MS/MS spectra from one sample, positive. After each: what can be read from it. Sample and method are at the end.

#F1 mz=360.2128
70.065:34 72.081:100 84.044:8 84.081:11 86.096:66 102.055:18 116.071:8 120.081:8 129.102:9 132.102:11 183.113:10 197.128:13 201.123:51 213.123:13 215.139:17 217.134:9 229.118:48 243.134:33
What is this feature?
Ion C16H30N3O6+, likely [M+H]+ of C16H29N3O6; structure open. Retention 2.4 min.
Structure candidates for C16H29N3O6 [M+H]+, most likely first: Val-Glu-Ile, CCC(C)C(NC(=O)C(CCC(=O)O)NC(=O)C(N)C(C)C)C(=O)O, p=0.07; Glu-Val-Ile, CCC(C)C(NC(=O)C(NC(=O)C(N)CCC(=O)O)C(C)C)C(=O)O, p=0.03; not listed, p=0.90

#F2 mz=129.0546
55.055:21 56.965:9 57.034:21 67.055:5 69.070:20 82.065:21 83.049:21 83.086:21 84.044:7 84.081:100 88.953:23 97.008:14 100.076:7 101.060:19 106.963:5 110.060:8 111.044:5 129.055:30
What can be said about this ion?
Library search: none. No formula scored well. Neutral losses: CO to 101.060, CH2O2 to 83.049, C2H2O3 to 55.055. Small ions: 84.044 C4H6NO+, 83.049 C5H7O+, 69.070 C5H9+, 57.034 C3H5O+, 55.055 C4H7+. Retention 2.4 min.

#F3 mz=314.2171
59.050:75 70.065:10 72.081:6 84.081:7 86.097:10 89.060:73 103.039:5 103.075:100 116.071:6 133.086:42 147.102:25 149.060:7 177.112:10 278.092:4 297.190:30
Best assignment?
[M+NH4]+ of C13H28O7, probably hexaethylene glycol monomethyl ether, COCCOCCOCCOCCOCCOCCO. Class: Organooxygen compounds. Retention 2.4 min.
Structure candidates for C13H28O7 [M+NH4]+, most likely first: hexaethylene glycol monomethyl ether, COCCOCCOCCOCCOCCOCCO, p=0.77; not listed, p=0.23

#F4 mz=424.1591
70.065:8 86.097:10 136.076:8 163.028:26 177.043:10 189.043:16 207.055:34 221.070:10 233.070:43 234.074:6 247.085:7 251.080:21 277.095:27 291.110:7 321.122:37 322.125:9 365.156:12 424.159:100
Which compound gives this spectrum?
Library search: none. No formula scored well. Small ions: 136.076 C8H10NO+, 86.097 C5H12N+, 70.065 C4H8N+. Often a marker: 136.076 (tyrosine immonium), 86.097 (leucine or isoleucine immonium), 70.065 (proline immonium); isomers are possible. Retention 2.4 min.

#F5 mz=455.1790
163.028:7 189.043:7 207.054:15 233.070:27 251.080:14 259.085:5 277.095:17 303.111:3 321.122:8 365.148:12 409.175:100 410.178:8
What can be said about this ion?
Likely metal adduct ion. Retention 2.4 min.

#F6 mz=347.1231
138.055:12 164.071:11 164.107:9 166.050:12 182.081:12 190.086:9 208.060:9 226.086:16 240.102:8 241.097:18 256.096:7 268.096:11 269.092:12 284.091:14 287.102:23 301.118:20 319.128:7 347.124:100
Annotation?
Ion C17H19N2O6+, likely [M+H]+ of C17H18N2O6; structure open. Retention 2.4 min.

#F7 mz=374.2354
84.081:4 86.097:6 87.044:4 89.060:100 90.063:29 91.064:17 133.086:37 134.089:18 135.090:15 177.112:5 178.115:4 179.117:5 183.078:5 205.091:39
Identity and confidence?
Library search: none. Formula candidates: C19H36NO4S+, score 0.32. Small ions: 89.060 C4H9O2+, 86.097 C5H12N+. Often a marker: 89.060 (polyethylene glycol unit); isomers are possible. Retention 2.5 min.

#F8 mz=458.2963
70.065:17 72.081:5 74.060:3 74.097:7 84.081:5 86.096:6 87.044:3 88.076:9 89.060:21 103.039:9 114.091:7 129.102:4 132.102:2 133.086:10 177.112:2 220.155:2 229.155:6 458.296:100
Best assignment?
Best ion formula, uncertain: C20H44NO10+. Retention 2.5 min.
Structure candidates for C20H43NO10 [M+H]+, most likely first: NCCOCCOCCOCCOCCOCCOCCOCCOCCOCCO, p=0.11; OCCOCCOCCOCCNCCOCCOCCOCCOCCOCCO, p=0.07; not listed, p=0.82

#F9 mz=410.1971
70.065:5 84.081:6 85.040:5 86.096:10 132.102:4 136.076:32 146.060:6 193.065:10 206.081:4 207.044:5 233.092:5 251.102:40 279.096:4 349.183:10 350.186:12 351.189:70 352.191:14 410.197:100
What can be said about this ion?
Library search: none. No formula scored well. Small ions: 136.076 C8H10NO+, 86.096 C5H12N+, 85.040 C3H5N2O+, 84.081 C5H10N+, 70.065 C4H8N+. Often a marker: 136.076 (tyrosine immonium); isomers are possible. Retention 2.5 min.

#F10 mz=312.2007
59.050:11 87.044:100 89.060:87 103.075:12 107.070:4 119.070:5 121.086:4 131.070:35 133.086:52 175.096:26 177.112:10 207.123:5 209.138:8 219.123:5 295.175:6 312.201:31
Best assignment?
Ion C13H30NO7+, likely [M+NH4]+ of C13H26O7; structure open. Retention 2.5 min.
Structure candidates for C13H26O7 [M+NH4]+, most likely first: COCCOCCOCCOCCOCCC(=O)OC, p=0.29; OCCOCCOCCOCCOCCOCC1CO1, p=0.04; COCCOCCOCCOCCOCCOCC=O, p=0.04; not listed, p=0.63

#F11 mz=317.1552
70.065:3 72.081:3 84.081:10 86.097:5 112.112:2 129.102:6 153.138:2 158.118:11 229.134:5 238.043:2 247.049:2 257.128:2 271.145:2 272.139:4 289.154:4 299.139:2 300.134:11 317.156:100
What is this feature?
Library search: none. No formula scored well. Small ions: 112.112 C7H14N+, 86.097 C5H12N+, 84.081 C5H10N+, 72.081 C4H10N+, 70.065 C4H8N+. Often a marker: 86.097 (leucine or isoleucine immonium), 84.081 (lysine or pipecolate immonium), 70.065 (proline immonium); isomers are possible. Retention 2.5 min.

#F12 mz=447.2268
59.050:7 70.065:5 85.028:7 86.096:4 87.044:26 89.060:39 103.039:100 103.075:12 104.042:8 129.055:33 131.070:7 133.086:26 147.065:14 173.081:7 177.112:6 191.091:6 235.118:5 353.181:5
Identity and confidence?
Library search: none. Formula candidates: C19H35N4O6S+, score 0.14. Small ions: 103.039 C4H7O3+, 89.060 C4H9O2+, 87.044 C4H7O2+, 85.028 C4H5O2+, 59.050 C3H7O+. Often a marker: 89.060 (polyethylene glycol unit); isomers are possible. Retention 2.5 min.

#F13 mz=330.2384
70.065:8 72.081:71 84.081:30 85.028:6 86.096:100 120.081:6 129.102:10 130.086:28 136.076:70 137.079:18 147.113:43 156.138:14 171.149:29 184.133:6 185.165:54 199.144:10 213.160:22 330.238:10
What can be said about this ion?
Ion C16H32N3O4+, likely [M+H]+ of C16H31N3O4; structure open. Retention 2.5 min.
Structure candidates for C16H31N3O4 [M+H]+, most likely first: Leu-Val-Val, CC(C)CC(N)C(=O)NC(C(=O)NC(C(=O)O)C(C)C)C(C)C, p=0.11; Ile-Val-Val, CCC(C)C(N)C(=O)NC(C(=O)NC(C(=O)O)C(C)C)C(C)C, p=0.05; Val-Ile-Val, CCC(C)C(NC(=O)C(N)C(C)C)C(=O)NC(C(=O)O)C(C)C, p=0.05; Val-Leu-Val, CC(C)CC(NC(=O)C(N)C(C)C)C(=O)NC(C(=O)O)C(C)C, p=0.03; not listed, p=0.76

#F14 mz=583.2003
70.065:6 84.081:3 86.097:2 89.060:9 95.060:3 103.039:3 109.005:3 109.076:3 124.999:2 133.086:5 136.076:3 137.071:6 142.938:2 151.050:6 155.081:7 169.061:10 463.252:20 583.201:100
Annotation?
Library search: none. No formula scored well. Small ions: 169.061 C7H9N2O3+, 136.076 C8H10NO+, 89.060 C4H9O2+, 84.081 C5H10N+, 70.065 C4H8N+. Often a marker: 89.060 (polyethylene glycol unit), 70.065 (proline immonium); isomers are possible. Retention 2.5 min.

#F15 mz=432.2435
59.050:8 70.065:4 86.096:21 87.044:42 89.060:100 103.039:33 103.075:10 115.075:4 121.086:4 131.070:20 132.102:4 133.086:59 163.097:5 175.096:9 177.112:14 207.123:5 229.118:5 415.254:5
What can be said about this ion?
Best ion formula, uncertain: C17H38NO11+. Retention 2.5 min.

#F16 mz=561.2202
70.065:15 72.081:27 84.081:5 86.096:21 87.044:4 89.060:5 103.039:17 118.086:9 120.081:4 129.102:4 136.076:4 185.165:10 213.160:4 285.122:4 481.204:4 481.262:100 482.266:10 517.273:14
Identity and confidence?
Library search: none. No formula scored well. Neutral losses: SO3 to 481.262. Small ions: 118.086 C5H12NO2+, 103.039 C4H7O3+, 86.096 C5H12N+, 72.081 C4H10N+, 70.065 C4H8N+. Often a marker: 86.096 (leucine or isoleucine immonium); isomers are possible. Retention 2.6 min.

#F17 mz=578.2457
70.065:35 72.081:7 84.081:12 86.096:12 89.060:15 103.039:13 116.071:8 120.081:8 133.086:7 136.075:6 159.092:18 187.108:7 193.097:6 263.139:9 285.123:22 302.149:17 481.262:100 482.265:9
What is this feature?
Best ion formula, uncertain: C20H45NNaO14S+. Another ion of the same compound would help confirm this. Retention 2.6 min.

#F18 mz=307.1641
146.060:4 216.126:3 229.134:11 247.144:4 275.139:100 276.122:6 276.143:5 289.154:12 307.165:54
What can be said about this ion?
Ion C16H23N2O4+, likely [M+H]+ of C16H22N2O4; structure open. Retention 2.6 min.

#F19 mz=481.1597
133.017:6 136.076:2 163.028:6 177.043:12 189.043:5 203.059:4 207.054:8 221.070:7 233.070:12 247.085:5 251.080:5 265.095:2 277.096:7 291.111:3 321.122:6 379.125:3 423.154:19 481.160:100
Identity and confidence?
Likely metal adduct ion. Retention 2.6 min.

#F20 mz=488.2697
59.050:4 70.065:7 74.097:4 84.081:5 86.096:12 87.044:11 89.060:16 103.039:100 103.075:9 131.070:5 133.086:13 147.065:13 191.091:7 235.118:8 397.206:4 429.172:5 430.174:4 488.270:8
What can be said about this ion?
Ion C20H42NO12+, likely [M+NH4]+ of C20H38O12; structure open. Class: Carboxylic acids and derivatives. Retention 2.6 min.
Structure candidates for C20H38O12 [M+NH4]+, most likely first: CCOC(=O)COCCOCCOCCOCCOCCOCCOCCOCC(=O)O (in silico), p=0.15; COC(=O)CCOCCOCCOCCOCCOCCOCCOCCOCC(=O)O, p=0.13; COC(=O)COCCOCCOCCOCCOCCOCCOCCOCC(=O)OC, p=0.04; CC(=O)OCCOCCOCCOCCOCCOCCOCCOCCOCC(=O)O, p=0.03; not listed, p=0.65

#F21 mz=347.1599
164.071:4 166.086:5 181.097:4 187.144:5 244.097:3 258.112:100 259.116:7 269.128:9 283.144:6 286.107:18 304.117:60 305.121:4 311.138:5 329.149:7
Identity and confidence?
Best ion formula, uncertain: C18H23N2O5+. Retention 2.6 min.
Structure candidates for C18H22N2O5 [M+H]+, most likely first: CCCC1=C(C(=O)OCC)C(c2ccc3c(c2)OCO3)NC(=O)N1C, p=0.10; not listed, p=0.90

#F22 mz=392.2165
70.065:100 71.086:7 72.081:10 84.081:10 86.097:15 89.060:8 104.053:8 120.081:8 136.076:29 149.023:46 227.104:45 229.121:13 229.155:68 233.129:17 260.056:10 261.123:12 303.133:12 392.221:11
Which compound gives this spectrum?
Tentatively Tyr-Pro-Ile, CCC(C)C(NC(=O)C1CCCN1C(=O)C(N)Cc1ccc(O)cc1)C(=O)O or a related isomer (C20H29N3O5, [M+H]+). Retention 2.6 min.
Structure candidates for C20H29N3O5 [M+H]+, most likely first: Tyr-Pro-Ile, CCC(C)C(NC(=O)C1CCCN1C(=O)C(N)Cc1ccc(O)cc1)C(=O)O, p=0.10; Tyr-Pro-Leu, CC(C)CC(NC(=O)C1CCCN1C(=O)C(N)Cc1ccc(O)cc1)C(=O)O, p=0.04; not listed, p=0.86

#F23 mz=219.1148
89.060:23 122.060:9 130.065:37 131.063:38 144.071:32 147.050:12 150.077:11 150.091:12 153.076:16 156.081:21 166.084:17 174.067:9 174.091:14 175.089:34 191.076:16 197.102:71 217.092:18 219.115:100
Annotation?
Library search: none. No formula scored well. Small ions: 156.081 C11H10N+, 89.060 C4H9O2+. Often a marker: 89.060 (polyethylene glycol unit); isomers are possible. Retention 2.6 min.

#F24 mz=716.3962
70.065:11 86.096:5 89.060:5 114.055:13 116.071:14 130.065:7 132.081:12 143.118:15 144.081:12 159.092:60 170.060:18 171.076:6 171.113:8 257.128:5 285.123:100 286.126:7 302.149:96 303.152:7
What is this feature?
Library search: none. No formula scored well. Small ions: 159.092 C10H11N2+, 144.081 C10H10N+, 132.081 C9H10N+, 116.071 C5H10NO2+, 114.055 C5H8NO2+. Often a marker: 159.092 (tryptophan immonium); isomers are possible. Retention 2.6 min.

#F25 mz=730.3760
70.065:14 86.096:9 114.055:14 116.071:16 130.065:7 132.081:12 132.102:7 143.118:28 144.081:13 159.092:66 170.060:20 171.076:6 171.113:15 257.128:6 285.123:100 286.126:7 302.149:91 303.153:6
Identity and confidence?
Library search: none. No formula scored well. Small ions: 159.092 C10H11N2+, 144.081 C10H10N+, 116.071 C5H10NO2+, 114.055 C5H8NO2+, 70.065 C4H8N+. Often a marker: 159.092 (tryptophan immonium); isomers are possible. Retention 2.6 min.

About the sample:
Sample origin: Homo sapiens
MS platform: Q Exactive
Study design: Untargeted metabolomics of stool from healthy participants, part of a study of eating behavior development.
Extract: ethanol-water (9:1)
Clinical group: healthy
Material: stool
Method: C18 RP-UHPLC, Q Exactive, positive mode
Data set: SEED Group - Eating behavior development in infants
